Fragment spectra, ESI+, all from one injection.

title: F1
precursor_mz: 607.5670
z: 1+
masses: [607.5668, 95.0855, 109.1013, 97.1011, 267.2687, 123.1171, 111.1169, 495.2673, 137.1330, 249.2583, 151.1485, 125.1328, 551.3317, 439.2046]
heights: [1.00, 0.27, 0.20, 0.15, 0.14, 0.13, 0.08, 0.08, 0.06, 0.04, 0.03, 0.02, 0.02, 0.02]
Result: Ion formula C39H75O4+; adduct and structure open. Likely class: Glycerolipids. Elutes at 25.2 min.
Peaks: 95.0855 C7H11+ | 97.1011 C7H13+ | 109.1013 C8H13+ | 111.1169 C8H15+ | 123.1171 C9H15+ | 125.1328 C9H17+ | 137.1330 C10H17+ | 151.1485 C11H19+ | 249.2583 C18H33+ | 267.2687 C18H35O+ | 607.5668 C39H75O4+ (precursor)

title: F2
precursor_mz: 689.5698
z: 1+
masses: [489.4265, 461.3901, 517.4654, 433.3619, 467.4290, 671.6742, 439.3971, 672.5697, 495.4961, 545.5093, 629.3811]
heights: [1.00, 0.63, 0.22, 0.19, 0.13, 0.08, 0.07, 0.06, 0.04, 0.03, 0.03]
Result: Ion formula C41H78NaO6+; adduct and structure open. A better scan would help confirm this. Elutes at 25.3 min.

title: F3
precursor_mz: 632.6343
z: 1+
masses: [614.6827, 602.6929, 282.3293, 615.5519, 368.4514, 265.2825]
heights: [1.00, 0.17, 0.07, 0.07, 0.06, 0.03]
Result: Likely inorganic or metal-containing ion. Elutes at 25.3 min.

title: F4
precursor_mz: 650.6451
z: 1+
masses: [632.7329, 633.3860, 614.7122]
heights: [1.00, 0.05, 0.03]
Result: Ion formula C42H84NO3+; adduct and structure open. A better scan would help confirm this. Much of the strong signal is not assigned to this ion. Elutes at 25.3 min.

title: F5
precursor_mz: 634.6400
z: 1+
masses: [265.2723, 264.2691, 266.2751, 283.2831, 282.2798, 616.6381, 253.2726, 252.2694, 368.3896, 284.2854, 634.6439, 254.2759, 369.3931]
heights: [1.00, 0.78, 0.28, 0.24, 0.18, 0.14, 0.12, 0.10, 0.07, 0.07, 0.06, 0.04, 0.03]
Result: Tentative composition C42H82NO2+. The selected precursor is its M+2 isotope peak. Elutes at 25.3 min.

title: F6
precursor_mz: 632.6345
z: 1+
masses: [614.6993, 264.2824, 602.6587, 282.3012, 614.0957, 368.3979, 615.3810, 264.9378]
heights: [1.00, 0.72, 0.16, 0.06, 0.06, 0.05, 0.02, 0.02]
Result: Tentative composition C42H82NO2+. A better scan would help confirm this. Much of the strong signal is not assigned to this ion. Elutes at 25.4 min.

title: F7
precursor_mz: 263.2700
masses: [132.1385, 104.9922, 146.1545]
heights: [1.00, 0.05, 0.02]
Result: Tentative composition C14H35N2O2+. Elutes at 25.5 min.
Peaks: 132.1385 C7H18NO+

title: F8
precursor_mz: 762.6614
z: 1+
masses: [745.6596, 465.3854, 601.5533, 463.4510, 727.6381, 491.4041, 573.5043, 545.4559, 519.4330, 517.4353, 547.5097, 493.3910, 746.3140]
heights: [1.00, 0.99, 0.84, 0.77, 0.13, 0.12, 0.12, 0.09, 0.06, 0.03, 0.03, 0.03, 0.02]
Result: Tentative composition C47H88NO6+. Elutes at 25.5 min.
Peaks: 463.4510 C31H59O2+ | 545.4559 C35H61O4+ | 601.5533 C40H73O3+ | 745.6596 C47H87NO5+•

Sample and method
Mass spectrometer: LTQ Velos ETD
Study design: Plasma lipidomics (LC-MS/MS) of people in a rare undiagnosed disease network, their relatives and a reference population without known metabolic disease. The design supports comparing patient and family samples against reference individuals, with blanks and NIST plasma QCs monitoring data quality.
Method: LC-MS/MS lipidomics positive mode
Run type: pooled QC
Dataset: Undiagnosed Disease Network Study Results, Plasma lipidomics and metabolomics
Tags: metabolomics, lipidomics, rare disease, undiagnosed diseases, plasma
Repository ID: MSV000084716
